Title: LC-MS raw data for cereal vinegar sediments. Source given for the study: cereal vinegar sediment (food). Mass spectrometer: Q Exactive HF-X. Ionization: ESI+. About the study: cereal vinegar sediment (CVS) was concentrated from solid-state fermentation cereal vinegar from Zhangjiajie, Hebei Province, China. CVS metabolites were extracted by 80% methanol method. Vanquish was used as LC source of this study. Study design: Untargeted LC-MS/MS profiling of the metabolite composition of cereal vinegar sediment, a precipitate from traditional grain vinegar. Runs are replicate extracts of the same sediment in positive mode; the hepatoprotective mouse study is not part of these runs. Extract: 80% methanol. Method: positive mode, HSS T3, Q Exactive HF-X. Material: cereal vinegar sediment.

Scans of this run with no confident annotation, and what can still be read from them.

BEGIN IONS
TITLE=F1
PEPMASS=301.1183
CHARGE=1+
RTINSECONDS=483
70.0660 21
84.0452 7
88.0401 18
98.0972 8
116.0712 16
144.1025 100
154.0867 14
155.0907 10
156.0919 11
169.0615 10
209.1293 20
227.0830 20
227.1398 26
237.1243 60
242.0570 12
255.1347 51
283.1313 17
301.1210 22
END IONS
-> Composition C16H17N2O4+; not identified further. Another ion of the same compound would help confirm this.

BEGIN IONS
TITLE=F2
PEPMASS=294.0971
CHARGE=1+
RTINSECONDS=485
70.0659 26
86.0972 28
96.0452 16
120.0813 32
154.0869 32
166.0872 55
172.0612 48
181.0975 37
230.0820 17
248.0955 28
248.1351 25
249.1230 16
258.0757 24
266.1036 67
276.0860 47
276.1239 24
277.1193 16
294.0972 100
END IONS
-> Tentative composition C14H16NO6+. Another ion of the same compound would help confirm this. Confidence 0.90.

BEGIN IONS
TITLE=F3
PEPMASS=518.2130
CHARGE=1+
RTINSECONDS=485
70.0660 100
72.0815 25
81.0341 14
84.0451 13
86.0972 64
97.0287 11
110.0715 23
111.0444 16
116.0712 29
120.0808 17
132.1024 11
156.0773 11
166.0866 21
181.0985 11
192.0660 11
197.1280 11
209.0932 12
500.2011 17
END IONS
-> Formula candidates: C25H32N3O9+ 0.67. If right, neutral C25H31N3O9, [M+H]+. Fragments with one fitting formula: 120.0808 C8H10N+, 116.0712 C5H10NO2+, 111.0444 C6H7O2+, 110.0715 C5H8N3+, 86.0972 C5H12N+, 81.0341 C5H5O+, 72.0815 C4H10N+, 70.0660 C4H8N+. Often a marker: 120.0808 (phenylalanine immonium), 110.0715 (histidine immonium), 86.0972 (leucine or isoleucine immonium); isomers are possible.

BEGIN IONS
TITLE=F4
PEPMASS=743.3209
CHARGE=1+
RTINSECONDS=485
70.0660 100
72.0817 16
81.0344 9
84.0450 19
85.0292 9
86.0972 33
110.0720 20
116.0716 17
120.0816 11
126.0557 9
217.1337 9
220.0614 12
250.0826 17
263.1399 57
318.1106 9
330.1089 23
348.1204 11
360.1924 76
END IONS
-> Fragments with one fitting formula: 126.0557 C6H8NO2+, 120.0816 C8H10N+, 116.0716 C5H10NO2+, 110.0720 C5H8N3+, 86.0972 C5H12N+, 84.0450 C4H6NO+, 72.0817 C4H10N+, 70.0660 C4H8N+. Often a marker: 110.0720 (histidine immonium), 86.0972 (leucine or isoleucine immonium), 84.0450 (glutamate or glutamine fragment); isomers are possible.

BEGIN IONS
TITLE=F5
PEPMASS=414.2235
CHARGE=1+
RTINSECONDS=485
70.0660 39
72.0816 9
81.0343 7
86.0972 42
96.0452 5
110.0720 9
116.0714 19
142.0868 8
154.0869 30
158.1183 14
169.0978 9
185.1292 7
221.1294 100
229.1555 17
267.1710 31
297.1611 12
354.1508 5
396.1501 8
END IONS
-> Ion C19H32N3O7+, likely [M+H]+ of C19H31N3O7; structure open. This scan alone may not settle the call. Confidence 0.88.

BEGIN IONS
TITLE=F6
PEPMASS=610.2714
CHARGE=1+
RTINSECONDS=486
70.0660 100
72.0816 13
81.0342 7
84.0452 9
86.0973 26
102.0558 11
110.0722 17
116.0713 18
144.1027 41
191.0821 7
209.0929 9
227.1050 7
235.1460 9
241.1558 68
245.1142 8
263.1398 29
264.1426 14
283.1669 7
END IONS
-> Fragments with one fitting formula: 144.1027 C7H14NO2+, 116.0713 C5H10NO2+, 102.0558 C4H8NO2+, 86.0973 C5H12N+, 84.0452 C4H6NO+, 81.0342 C5H5O+, 72.0816 C4H10N+, 70.0660 C4H8N+. Often a marker: 86.0973 (leucine or isoleucine immonium), 70.0660 (proline immonium); isomers are possible.

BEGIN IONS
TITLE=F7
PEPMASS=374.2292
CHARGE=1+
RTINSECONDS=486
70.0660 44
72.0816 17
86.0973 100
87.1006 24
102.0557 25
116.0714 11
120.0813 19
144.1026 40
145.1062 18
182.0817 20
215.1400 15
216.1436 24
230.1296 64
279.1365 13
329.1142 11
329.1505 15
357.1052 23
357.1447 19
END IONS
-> Ion C17H32N3O6+, likely [M+H]+ of C17H31N3O6; structure open. This scan alone may not settle the call. Confidence 0.91.

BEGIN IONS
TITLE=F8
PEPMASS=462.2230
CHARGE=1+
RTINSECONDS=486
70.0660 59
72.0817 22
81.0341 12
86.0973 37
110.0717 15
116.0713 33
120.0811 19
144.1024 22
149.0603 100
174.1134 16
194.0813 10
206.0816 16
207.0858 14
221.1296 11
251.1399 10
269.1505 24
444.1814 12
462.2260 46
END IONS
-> Formula candidates: C23H32N3O7+ 0.59. If right, neutral C23H31N3O7, [M+H]+. Under C23H32N3O7+: fragment formulas: 269.1505 C13H21N2O4+, 149.0603 C9H9O2+, 144.1024 C7H14NO2+, 116.0713 C5H10NO2+, 86.0973 C5H12N+, 70.0660 C4H8N+.
